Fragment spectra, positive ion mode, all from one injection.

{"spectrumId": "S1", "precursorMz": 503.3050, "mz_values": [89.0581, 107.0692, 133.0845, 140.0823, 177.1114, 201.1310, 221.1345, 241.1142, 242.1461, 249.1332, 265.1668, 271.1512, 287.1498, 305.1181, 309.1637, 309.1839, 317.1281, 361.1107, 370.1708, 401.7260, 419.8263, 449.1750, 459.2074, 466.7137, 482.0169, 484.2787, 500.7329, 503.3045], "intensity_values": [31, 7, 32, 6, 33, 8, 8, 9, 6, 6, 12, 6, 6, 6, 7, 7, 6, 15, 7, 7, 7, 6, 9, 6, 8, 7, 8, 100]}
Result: Peaks explained: 177.1114 C8H17O4+, 133.0845 C6H13O3+, 107.0692 C4H11O3+. [M+H]+ of C22H46O12, probably undecaethylene glycol, OCCOCCOCCOCCOCCOCCOCCOCCOCCOCCOCCO. Retention time: 199 s.

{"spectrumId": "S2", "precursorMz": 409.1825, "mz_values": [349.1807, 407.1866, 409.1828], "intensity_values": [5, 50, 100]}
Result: Ion formula C16H34KO9+; adduct and structure open. This ion alone may not settle the call. Retention time: 201 s.

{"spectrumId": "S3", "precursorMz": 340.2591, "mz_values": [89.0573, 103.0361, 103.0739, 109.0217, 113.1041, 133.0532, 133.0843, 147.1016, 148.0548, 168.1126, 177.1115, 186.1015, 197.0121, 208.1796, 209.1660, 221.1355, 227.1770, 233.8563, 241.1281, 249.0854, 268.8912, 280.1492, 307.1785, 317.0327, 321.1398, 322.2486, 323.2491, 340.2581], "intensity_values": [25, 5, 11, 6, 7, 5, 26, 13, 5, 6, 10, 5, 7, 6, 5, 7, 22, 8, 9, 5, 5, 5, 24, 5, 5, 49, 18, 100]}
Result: Ion formula C18H34N3O3+; adduct and structure open. A better scan would help confirm this. Retention time: 204 s.

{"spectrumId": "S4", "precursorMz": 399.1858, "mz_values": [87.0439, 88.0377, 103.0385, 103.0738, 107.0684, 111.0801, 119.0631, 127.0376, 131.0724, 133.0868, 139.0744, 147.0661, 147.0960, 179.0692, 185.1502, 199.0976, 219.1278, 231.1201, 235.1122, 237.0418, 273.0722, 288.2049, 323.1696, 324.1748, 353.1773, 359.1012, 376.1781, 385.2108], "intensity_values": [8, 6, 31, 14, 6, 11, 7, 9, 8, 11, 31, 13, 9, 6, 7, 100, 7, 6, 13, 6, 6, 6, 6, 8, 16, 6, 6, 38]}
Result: Low-mass fragments fit 111.0801 C7H11O+, 103.0385 C4H7O3+, 87.0439 C4H7O2+. No formula scored well. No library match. Retention time: 206 s.

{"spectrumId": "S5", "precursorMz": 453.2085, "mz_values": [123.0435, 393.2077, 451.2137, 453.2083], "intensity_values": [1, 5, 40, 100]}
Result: Ion formula C18H38KO10+; adduct and structure open. This ion alone may not settle the call. Retention time: 212 s.

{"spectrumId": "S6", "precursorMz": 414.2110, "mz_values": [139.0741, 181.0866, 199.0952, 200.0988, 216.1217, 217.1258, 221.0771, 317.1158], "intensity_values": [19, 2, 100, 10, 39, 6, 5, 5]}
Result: Tentative composition C20H32NO8+. (p = 0.87). Retention time: 230 s.

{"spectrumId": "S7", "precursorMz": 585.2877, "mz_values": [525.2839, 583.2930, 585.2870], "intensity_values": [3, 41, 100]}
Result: Ion formula C24H50KO13+; adduct and structure open. This ion alone may not settle the call. Retention time: 239 s.

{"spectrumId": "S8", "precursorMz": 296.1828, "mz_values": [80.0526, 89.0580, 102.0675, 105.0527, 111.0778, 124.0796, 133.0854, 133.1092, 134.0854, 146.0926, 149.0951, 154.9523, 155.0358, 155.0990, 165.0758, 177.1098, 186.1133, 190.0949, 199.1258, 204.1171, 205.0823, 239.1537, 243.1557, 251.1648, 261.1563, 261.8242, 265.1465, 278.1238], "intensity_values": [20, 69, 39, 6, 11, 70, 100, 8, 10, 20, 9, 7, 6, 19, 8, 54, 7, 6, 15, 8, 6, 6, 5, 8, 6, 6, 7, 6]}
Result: Low-mass fragments fit 149.0951 C10H13O+, 133.0854 C6H13O3+. Commonly read as 133.0854 (polyethylene glycol unit), though other structures fit. No formula scored well. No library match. Retention time: 246 s.

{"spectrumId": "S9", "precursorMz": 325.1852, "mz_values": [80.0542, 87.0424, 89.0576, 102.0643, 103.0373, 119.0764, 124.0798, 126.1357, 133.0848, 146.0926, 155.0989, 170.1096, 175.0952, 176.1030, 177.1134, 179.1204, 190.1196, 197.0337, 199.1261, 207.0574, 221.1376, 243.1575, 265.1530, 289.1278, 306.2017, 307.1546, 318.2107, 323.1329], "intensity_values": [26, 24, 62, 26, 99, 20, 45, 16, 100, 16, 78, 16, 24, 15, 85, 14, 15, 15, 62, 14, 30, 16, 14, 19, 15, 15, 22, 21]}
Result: Low-mass fragments fit 133.0848 C6H13O3+. Commonly read as 133.0848 (polyethylene glycol unit), though other structures fit. No formula scored well. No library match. Retention time: 255 s.

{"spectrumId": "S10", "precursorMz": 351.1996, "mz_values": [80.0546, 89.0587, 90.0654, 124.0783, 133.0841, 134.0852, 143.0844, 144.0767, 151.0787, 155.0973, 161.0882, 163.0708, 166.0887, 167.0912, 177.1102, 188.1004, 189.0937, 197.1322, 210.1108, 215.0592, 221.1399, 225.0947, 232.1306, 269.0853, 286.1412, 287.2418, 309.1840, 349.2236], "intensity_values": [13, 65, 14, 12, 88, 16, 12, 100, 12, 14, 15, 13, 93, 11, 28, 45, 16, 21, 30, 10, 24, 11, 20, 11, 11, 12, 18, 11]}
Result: Low-mass fragments fit 143.0844 C11H11+, 89.0587 C4H9O2+. Commonly read as 89.0587 (polyethylene glycol unit), though other structures fit. No formula scored well. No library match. Retention time: 257 s.

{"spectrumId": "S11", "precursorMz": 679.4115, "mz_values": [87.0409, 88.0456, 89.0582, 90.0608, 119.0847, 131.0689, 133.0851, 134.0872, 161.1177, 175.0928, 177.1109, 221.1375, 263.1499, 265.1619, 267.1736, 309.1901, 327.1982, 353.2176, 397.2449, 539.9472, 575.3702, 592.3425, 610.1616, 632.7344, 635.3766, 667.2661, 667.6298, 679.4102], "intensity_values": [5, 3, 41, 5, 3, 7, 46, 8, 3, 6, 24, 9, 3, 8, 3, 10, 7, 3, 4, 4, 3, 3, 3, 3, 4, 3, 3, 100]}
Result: Tentative composition C30H63O16+. This ion alone may not settle the call. (p = 0.68). Retention time: 258 s.

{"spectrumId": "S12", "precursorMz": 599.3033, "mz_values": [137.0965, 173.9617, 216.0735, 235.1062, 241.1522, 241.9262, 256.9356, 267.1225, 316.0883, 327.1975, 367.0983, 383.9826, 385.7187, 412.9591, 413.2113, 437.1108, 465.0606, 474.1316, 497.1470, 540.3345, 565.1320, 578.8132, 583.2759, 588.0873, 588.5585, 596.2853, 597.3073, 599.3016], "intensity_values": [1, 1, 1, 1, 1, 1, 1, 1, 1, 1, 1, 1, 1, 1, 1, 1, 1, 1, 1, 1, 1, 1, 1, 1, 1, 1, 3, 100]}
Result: Tentative composition C25H52KO13+. This ion alone may not settle the call. Retention time: 260 s.

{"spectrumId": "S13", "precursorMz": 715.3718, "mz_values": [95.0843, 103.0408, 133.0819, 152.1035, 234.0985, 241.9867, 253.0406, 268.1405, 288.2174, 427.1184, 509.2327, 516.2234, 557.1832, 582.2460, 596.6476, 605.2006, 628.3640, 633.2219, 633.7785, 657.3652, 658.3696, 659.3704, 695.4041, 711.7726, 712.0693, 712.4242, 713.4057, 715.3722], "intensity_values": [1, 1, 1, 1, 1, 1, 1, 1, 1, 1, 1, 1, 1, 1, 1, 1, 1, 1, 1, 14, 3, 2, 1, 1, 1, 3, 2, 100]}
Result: Low-mass fragments fit 95.0843 C7H11+. Candidate ion formulas, none certain: C45H51N2O6+, score 0.08. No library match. Retention time: 261 s.

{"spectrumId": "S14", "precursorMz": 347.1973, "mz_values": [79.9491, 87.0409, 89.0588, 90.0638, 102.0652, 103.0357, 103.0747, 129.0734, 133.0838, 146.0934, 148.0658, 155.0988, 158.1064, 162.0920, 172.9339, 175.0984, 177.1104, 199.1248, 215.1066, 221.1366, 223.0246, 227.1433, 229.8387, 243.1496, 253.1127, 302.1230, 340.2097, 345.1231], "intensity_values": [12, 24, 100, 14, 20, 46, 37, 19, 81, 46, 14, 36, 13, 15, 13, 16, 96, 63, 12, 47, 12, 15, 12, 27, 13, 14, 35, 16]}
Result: Low-mass fragments fit 103.0747 C5H11O2+, 102.0652 C3H8N3O+, 89.0588 C4H9O2+. Commonly read as 89.0588 (polyethylene glycol unit), though other structures fit. No formula scored well. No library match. Retention time: 261 s.

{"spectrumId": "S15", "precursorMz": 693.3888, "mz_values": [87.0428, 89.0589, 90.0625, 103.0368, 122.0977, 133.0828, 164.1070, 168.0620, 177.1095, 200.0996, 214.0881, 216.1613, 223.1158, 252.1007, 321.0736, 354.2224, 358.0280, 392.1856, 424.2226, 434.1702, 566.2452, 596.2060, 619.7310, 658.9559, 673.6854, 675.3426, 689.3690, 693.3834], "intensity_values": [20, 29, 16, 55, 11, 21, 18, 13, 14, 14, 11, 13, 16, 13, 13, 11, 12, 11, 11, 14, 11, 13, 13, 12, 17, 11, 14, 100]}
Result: Low-mass fragments fit 89.0589 C4H9O2+, 87.0428 C4H7O2+. Commonly read as 89.0589 (polyethylene glycol unit), though other structures fit. No formula scored well. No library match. Retention time: 261 s.

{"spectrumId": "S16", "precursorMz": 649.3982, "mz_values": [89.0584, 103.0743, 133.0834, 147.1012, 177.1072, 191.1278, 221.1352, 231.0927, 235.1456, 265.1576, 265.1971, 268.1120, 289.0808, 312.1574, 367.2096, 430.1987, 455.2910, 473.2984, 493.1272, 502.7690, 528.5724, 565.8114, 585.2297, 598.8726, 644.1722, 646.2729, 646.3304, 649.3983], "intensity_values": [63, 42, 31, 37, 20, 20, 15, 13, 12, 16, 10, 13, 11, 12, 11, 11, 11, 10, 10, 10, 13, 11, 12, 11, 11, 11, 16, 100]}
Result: Ion C29H61O15+, likely [M+H]+ of C29H60O15; structure open. Retention time: 263 s.

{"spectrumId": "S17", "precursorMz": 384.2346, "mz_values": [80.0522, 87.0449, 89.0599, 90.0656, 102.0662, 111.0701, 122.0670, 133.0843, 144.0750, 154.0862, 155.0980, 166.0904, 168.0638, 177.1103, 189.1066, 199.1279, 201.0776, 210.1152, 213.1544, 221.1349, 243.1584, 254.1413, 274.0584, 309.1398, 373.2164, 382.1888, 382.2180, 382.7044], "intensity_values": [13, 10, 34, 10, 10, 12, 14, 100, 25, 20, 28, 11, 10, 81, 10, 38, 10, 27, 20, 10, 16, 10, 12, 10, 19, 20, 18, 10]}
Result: No formula scored well. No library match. Retention time: 263 s.

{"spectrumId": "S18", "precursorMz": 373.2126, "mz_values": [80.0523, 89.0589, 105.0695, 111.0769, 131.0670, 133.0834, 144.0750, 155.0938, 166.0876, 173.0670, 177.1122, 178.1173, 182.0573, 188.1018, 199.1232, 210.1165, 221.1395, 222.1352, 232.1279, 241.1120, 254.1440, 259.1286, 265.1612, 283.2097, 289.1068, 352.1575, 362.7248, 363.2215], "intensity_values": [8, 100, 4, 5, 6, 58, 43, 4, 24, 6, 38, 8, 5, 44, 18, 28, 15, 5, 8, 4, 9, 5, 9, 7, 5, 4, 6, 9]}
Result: Likely magnesium adduct ion: MgC11H33N4O8+. (p = 0.58). Retention time: 263 s.

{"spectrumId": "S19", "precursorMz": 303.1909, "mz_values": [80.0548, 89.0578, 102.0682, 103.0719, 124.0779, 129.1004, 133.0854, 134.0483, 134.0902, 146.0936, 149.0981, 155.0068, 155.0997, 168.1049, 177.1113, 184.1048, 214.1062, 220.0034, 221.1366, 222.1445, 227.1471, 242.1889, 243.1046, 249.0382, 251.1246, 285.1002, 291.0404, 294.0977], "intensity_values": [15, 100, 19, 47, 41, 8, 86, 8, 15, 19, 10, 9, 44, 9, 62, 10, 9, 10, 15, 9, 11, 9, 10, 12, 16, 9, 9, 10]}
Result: Low-mass fragments fit 133.0854 C6H13O3+. Commonly read as 133.0854 (polyethylene glycol unit), though other structures fit. No formula scored well. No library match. Retention time: 267 s.

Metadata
Study organism: Sediment community
Instrument: maXis
Method: maXis
Material: sediment extract
Extract: methanol
Data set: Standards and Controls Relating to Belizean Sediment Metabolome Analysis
Keywords: Sediment metabolome
